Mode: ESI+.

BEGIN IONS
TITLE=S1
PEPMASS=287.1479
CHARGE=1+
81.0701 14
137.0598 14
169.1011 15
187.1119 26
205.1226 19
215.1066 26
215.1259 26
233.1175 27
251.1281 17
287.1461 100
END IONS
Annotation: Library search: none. Formula candidates: C14H23O6+ (93% of fragment height). Precursor loses 2 H2O to 251.1281, 3 H2O to 233.1175. Small ions: 169.1011 C13H13+, 81.0701 C6H9+. Elutes at 146 s.

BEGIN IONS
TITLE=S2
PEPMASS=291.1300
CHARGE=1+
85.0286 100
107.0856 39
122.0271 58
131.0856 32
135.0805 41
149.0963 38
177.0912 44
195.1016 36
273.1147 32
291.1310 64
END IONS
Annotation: Ion formula probably C13H20N2NaO4+. This ion alone may not settle the call. Elutes at 147 s.
Annotated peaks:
85.0286 C4H5O2+
107.0856 C8H11+
131.0856 C10H11+
135.0805 C9H11O+
149.0963 C10H13O+
177.0912 C11H13O2+
195.1016 C11H15O3+
291.1310 precursor

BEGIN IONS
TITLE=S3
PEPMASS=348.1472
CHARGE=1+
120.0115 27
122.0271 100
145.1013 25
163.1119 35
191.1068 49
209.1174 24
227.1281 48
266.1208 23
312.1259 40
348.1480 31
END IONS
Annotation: Likely formula C15H25NO6S ([M+H]+, ion C15H26NO6S+). Elutes at 148 s.
Structure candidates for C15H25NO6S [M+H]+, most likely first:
NC(CSC(C=CCCCCCCC(=O)O)CC(=O)O)C(=O)O (in silico): 0.06
NC(CSC1CC(=O)OC1CCCCCCCC(=O)O)C(=O)O (in silico): 0.04
none of these: 0.90
Annotated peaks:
120.0115 C3H6NO2S+
122.0271 C3H8NO2S+
145.1013 C11H13+
163.1119 C11H15O+
191.1068 C12H15O2+
209.1174 C12H17O3+
227.1281 C12H19O4+
266.1208 C14H20NO2S+
312.1259 C15H22NO4S+
348.1480 precursor

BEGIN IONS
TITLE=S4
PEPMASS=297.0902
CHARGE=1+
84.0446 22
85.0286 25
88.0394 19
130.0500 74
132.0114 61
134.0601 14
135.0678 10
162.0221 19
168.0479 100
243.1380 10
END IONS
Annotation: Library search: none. Formula candidates: C13H17N2O4S+ (84% of fragment height). If right, neutral C13H16N2O4S, [M+H]+. Assuming C13H17N2O4S+: fragment formulas: 168.0479 C8H10NOS+, 162.0221 C5H8NO3S+, 134.0601 C8H8NO+, 132.0114 C4H6NO2S+, 130.0500 C5H8NO3+, 88.0394 C3H6NO2+, 85.0286 C4H5O2+, 84.0446 C4H6NO+. Precursor loses C5H7NO3 to 168.0479. Elutes at 148 s.

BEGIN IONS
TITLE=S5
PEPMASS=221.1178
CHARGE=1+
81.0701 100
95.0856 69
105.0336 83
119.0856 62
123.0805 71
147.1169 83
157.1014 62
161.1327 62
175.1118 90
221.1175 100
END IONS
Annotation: Ion formula C13H17O3+; adduct and structure open. This scan alone may not settle the call. Elutes at 148 s.
Annotated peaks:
81.0701 C6H9+
95.0856 C7H11+
105.0336 C7H5O+
119.0856 C9H11+
123.0805 C8H11O+
147.1169 C11H15+
157.1014 C12H13+
175.1118 C12H15O+
221.1175 precursor

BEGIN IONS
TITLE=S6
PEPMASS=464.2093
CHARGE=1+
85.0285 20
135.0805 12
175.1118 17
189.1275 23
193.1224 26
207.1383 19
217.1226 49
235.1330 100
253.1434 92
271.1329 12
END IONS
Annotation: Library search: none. Formula candidates: C24H34NO6S+ (100% of fragment height). Assuming C24H34NO6S+: assigned ions: 271.1329 C17H19O3+, 253.1434 C14H21O4+, 235.1330 C14H19O3+, 217.1226 C14H17O2+, 207.1383 C13H19O2+, 193.1224 C12H17O2+, 189.1275 C13H17O+, 175.1118 C12H15O+, 135.0805 C9H11O+, 85.0285 C4H5O2+. Elutes at 149 s.

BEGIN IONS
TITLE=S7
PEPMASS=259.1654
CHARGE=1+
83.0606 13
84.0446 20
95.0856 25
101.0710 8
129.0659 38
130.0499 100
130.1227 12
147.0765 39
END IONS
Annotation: Tentatively 4-methylhexanoylglutamine, CCC(C)CCC(=O)NC(CCC(N)=O)C(=O)O or a related isomer (C12H22N2O4, [M+H]+). Likely class: Carboxylic acids and derivatives. Elutes at 149 s.
Structure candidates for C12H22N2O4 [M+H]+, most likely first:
Gln-C7:0, CCCCCCC(=O)NC(CCC(N)=O)C(=O)O: 0.30
4-methylhexanoylglutamine, CCC(C)CCC(=O)NC(CCC(N)=O)C(=O)O: 0.14
CC(C)CCCC(=O)NC(CCC(N)=O)C(=O)O (in silico): 0.04
none of these: 0.52
Annotated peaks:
83.0606 C4H7N2+
84.0446 C4H6NO+
95.0856 C7H11+
101.0710 C4H9N2O+
129.0659 C5H9N2O2+
130.0499 C5H8NO3+
130.1227 C7H16NO+
147.0765 C5H11N2O3+

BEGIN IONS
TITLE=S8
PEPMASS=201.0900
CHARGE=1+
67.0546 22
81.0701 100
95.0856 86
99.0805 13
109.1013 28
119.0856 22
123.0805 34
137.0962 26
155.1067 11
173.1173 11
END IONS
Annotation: Ion formula probably C13H13O2+. This ion alone may not settle the call. Elutes at 149 s.

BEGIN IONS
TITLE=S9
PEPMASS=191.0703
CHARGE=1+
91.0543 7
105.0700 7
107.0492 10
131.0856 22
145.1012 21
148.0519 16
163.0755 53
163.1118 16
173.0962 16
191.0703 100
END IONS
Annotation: Tentatively 3,4-Dimethoxycinnamic acid, COc1ccc(C=CC(=O)O)cc1OC or a related isomer (C11H12O4, [M+H-H2O]+). Elutes at 150 s.
Structure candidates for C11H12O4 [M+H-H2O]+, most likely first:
3,4-Dimethoxycinnamic acid, COc1ccc(C=CC(=O)O)cc1OC: 0.44
3,5-Dimethoxycinnamic acid, COc1cc(C=CC(=O)O)cc(OC)c1: 0.03
none of these: 0.53
Annotated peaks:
91.0543 C7H7+
105.0700 C8H9+
107.0492 C7H7O+
148.0519 C9H8O2+•
163.0755 C10H11O2+
191.0703 precursor

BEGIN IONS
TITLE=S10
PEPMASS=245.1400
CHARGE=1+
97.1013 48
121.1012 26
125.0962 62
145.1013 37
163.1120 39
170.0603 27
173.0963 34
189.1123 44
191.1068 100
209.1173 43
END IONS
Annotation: Ion formula probably C12H21O5+. This scan alone may not settle the call. Elutes at 151 s.
Annotated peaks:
97.1013 C7H13+
121.1012 C9H13+
125.0962 C8H13O+
145.1013 C11H13+
163.1120 C11H15O+
173.0963 C12H13O+
189.1123 C9H17O4+
191.1068 C12H15O2+
209.1173 C12H17O3+

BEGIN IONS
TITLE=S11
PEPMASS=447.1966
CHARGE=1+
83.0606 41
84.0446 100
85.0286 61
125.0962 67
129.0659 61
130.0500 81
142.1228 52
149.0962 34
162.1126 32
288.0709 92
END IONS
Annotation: Ion formula probably C19H31N2O10+. Elutes at 151 s.
Annotated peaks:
83.0606 C4H7N2+
84.0446 C4H6NO+
85.0286 C4H5O2+
125.0962 C8H13O+
129.0659 C5H9N2O2+
130.0500 C5H8NO3+
142.1228 C8H16NO+
149.0962 C10H13O+
162.1126 C7H16NO3+
288.0709 C11H14NO8+

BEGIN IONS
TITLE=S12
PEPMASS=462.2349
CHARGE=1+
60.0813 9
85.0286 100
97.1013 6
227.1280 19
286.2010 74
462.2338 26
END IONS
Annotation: Likely formula C21H35NO10 ([M+H]+, ion C21H36NO10+). Likely class: Fatty Acyls. Elutes at 151 s.
Annotated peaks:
60.0813 C3H10N+
85.0286 C4H5O2+
97.1013 C7H13+
227.1280 C12H19O4+
286.2010 C15H28NO4+
462.2338 precursor

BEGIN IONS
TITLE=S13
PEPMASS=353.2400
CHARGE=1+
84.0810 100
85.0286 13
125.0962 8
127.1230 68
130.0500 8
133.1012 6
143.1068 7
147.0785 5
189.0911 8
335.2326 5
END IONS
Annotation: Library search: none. Formula candidates: C14H33N4O6+ (91% of fragment height). If right, neutral C14H32N4O6, [M+H]+. Assuming C14H33N4O6+: fragment formulas: 189.0911 C12H13O2+, 143.1068 C8H15O2+, 133.1012 C10H13+, 130.0500 C5H8NO3+, 127.1230 C7H15N2+, 125.0962 C8H13O+, 85.0286 C4H5O2+, 84.0810 C5H10N+. Elutes at 151 s.

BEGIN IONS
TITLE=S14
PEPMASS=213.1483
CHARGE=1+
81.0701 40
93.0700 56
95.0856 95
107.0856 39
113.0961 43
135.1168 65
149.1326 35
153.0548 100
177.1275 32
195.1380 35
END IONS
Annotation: Ion formula probably C12H21O3+. Elutes at 152 s.
Annotated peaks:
81.0701 C6H9+
93.0700 C7H9+
95.0856 C7H11+
107.0856 C8H11+
113.0961 C7H13O+
135.1168 C10H15+
149.1326 C11H17+
177.1275 C12H17O+
195.1380 C12H19O2+

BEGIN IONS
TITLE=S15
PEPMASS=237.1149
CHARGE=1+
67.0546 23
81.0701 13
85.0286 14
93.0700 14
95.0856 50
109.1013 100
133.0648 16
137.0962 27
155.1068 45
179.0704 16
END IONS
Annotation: Likely formula C10H20O4S ([M+H]+, ion C10H21O4S+). Elutes at 152 s.
Structure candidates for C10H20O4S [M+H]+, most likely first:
C[S+]([O-])CCCCCCC(O)CC(=O)O (in silico): 0.07
C[S+]([O-])CCCCCC(O)CCC(=O)O (in silico): 0.04
none of these: 0.89
Annotated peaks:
67.0546 C5H7+
81.0701 C6H9+
85.0286 C4H5O2+
93.0700 C7H9+
95.0856 C7H11+
109.1013 C8H13+
133.0648 C9H9O+
137.0962 C9H13O+
155.1068 C9H15O2+

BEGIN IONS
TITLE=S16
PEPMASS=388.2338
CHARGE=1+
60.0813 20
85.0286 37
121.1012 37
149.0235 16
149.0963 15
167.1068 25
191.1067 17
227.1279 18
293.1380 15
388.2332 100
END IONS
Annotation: Tentatively the lipid CAR 12:2;O3 (C19H33NO7, [M+H]+). Elutes at 152 s.
Annotated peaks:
60.0813 C3H10N+
85.0286 C4H5O2+
121.1012 C9H13+
149.0235 C8H5O3+
149.0963 C10H13O+
167.1068 C10H15O2+
191.1067 C12H15O2+
227.1279 C12H19O4+
293.1380 C16H21O5+
388.2332 precursor

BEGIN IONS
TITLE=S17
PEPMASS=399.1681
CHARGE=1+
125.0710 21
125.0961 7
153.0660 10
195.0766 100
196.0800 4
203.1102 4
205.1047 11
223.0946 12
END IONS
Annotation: Likely formula C20H22N4O5 ([M+H]+, ion C20H23N4O5+). This scan alone may not settle the call. Elutes at 153 s.
Structure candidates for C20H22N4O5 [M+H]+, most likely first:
O=C(CC1NC(=O)C2CCCN2C1=O)NC(Cc1c[nH]c2ccccc12)C(=O)O (in silico): 0.15
none of these: 0.85
Annotated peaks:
125.0710 C6H9N2O+
125.0961 C8H13O+
153.0660 C7H9N2O2+
195.0766 C9H11N2O3+
223.0946 C10H13N3O3+•

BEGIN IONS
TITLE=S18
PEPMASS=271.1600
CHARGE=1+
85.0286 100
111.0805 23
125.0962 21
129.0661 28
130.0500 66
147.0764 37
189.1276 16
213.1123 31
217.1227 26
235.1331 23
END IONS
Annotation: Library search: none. No formula scored well. Elutes at 153 s.

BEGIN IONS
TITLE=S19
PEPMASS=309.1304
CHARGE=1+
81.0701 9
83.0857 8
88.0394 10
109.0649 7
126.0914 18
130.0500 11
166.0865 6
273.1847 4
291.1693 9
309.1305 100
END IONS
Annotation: Ion formula probably C14H22NaO6+. This ion alone may not settle the call. Elutes at 153 s.
Annotated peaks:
81.0701 C6H9+
83.0857 C6H11+
109.0649 C7H9O+
309.1305 precursor

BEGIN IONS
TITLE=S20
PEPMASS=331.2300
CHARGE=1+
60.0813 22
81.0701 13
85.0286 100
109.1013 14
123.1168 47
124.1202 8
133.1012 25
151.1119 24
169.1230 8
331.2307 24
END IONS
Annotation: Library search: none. No formula scored well. Small ions: 169.1230 C10H17O2+, 123.1168 C9H15+, 109.1013 C8H13+, 85.0286 C4H5O2+, 81.0701 C6H9+, 60.0813 C3H10N+. Possible markers: 85.0286 (the acylcarnitine marker). Elutes at 154 s.

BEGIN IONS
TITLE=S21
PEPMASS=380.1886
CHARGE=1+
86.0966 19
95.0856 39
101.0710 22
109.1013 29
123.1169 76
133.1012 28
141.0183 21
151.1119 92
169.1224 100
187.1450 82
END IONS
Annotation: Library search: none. No formula scored well. Small ions: 133.1012 C10H13+, 123.1169 C9H15+, 109.1013 C8H13+, 101.0710 C4H9N2O+, 95.0856 C7H11+, 86.0966 C5H12N+. Possible markers: 86.0966 (leucine or isoleucine immonium). Elutes at 154 s.

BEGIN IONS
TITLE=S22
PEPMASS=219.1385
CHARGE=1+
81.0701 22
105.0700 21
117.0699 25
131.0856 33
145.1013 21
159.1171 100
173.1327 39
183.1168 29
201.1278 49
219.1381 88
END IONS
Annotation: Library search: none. No formula scored well. Precursor loses H2O to 201.1278, 2 H2O to 183.1168, CH2O2 to 173.1327, C2H4O2 to 159.1171. Small ions: 173.1327 C13H17+, 159.1171 C12H15+, 145.1013 C11H13+, 131.0856 C10H11+, 117.0699 C9H9+, 105.0700 C8H9+, 81.0701 C6H9+. Elutes at 156 s.

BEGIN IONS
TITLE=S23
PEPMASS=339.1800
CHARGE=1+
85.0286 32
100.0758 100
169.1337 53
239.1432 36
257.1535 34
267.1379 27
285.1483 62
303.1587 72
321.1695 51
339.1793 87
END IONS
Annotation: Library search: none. No formula scored well. Precursor loses H2O to 321.1695, 2 H2O to 303.1587, 3 H2O to 285.1483. Small ions: 85.0286 C4H5O2+. Elutes at 156 s.

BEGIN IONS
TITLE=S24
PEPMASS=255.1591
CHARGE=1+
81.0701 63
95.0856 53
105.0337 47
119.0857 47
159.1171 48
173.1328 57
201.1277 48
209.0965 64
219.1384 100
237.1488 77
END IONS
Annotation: Likely formula C14H22O4 ([M+H]+, ion C14H23O4+). Elutes at 156 s.
Annotated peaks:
81.0701 C6H9+
95.0856 C7H11+
105.0337 C7H5O+
119.0857 C9H11+
159.1171 C12H15+
173.1328 C13H17+
201.1277 C14H17O+
219.1384 C14H19O2+
237.1488 C14H21O3+

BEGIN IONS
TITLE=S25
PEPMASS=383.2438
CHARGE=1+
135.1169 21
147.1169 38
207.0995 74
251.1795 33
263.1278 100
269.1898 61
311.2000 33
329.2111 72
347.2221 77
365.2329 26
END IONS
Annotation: Likely formula C21H34O6 ([M+H]+, ion C21H35O6+). This scan alone may not settle the call. Elutes at 157 s.
Annotated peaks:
135.1169 C10H15+
147.1169 C11H15+
251.1795 C19H23+
269.1898 C19H25O+
311.2000 C21H27O2+
329.2111 C21H29O3+
347.2221 C21H31O4+
365.2329 C21H33O5+

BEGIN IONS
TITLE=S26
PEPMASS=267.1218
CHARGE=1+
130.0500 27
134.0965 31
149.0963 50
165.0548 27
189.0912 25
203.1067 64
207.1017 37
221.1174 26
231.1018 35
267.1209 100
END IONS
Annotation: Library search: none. No formula scored well. Precursor loses 2 H2O to 231.1018, CH2O2 to 221.1174, C2H4O2 to 207.1017, CH2O2 + H2O to 203.1067. Small ions: 134.0965 C9H12N+, 130.0500 C5H8NO3+. Elutes at 157 s.

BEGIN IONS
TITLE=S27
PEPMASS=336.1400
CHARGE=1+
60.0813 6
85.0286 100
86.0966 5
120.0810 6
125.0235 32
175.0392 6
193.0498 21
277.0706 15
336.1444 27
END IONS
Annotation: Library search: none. No formula scored well. Small ions: 120.0810 C8H10N+, 85.0286 C4H5O2+, 60.0813 C3H10N+. Possible markers: 85.0286 (the acylcarnitine marker). Elutes at 158 s.

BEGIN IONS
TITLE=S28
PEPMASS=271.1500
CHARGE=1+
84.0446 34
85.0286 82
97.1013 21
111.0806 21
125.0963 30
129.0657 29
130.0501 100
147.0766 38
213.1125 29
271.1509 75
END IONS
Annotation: Ion formula probably C12H24NaO5+. This ion alone may not settle the call. Elutes at 158 s.

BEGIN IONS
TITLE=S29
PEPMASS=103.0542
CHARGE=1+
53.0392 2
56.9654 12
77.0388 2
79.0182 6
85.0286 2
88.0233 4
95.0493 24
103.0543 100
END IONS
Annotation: Ion formula C8H7+; adduct and structure open. Possibly formed in the source. Elutes at 159 s.

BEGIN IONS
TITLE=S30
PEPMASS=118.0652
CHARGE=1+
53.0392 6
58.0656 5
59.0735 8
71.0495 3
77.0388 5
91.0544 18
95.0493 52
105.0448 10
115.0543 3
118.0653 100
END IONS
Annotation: Ion formula C8H8N+; adduct and structure open. Elutes at 160 s.

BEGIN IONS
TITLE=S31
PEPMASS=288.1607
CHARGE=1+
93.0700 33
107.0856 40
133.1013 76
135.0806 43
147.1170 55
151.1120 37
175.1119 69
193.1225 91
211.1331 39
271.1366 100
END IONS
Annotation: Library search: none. No formula scored well. Small ions: 151.1120 C10H15O+, 147.1170 C11H15+, 133.1013 C10H13+, 107.0856 C8H11+, 93.0700 C7H9+. Elutes at 161 s.

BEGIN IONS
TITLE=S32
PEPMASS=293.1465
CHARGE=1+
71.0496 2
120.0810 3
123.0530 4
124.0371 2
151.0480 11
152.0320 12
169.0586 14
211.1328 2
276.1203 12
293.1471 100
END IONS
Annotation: Tentatively the lipid FA 8:1 amide of glutamine (C13H22N2O4, [M+Na]+). Elutes at 161 s.
Annotated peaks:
71.0496 C4H7O+
120.0810 C8H10N+
123.0530 C4H8N2NaO+
124.0371 C4H7NNaO2+
151.0480 C5H8N2NaO2+
152.0320 C5H7NNaO3+
169.0586 C5H10N2NaO3+
211.1328 C12H19O3+
276.1203 C13H19NNaO4+
293.1471 precursor

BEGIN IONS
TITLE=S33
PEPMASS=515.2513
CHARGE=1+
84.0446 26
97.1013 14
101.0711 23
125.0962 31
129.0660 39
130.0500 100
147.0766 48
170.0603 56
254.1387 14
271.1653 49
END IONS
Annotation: Ion formula probably C26H35N4O7+. Likely class: Carboxylic acids and derivatives. Elutes at 161 s.
Annotated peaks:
84.0446 C4H6NO+
97.1013 C7H13+
101.0711 C4H9N2O+
125.0962 C8H13O+
129.0660 C5H9N2O2+
130.0500 C5H8NO3+
147.0766 C5H11N2O3+
170.0603 C11H8NO+
254.1387 C13H20NO4+
271.1653 C13H23N2O4+

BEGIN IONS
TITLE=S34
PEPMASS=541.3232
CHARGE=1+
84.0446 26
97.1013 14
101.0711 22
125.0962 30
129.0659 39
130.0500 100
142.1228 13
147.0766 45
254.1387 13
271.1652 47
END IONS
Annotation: Ion formula probably C26H45N4O8+. Likely class: Carboxylic acids and derivatives. Elutes at 162 s.
Annotated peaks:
84.0446 C4H6NO+
97.1013 C7H13+
101.0711 C4H9N2O+
125.0962 C8H13O+
129.0659 C5H9N2O2+
130.0500 C5H8NO3+
142.1228 C8H16NO+
147.0766 C5H11N2O3+
254.1387 C13H20NO4+
271.1652 C13H23N2O4+

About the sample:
Sample origin: Homo sapiens
Acquired on: Q Exactive
Sample metadata: material: urine; method: C18 positive ESI, Q Exactive; clinical group: healthy; extract: methanol
Title: Amerindians UrbanizationGradient
Repository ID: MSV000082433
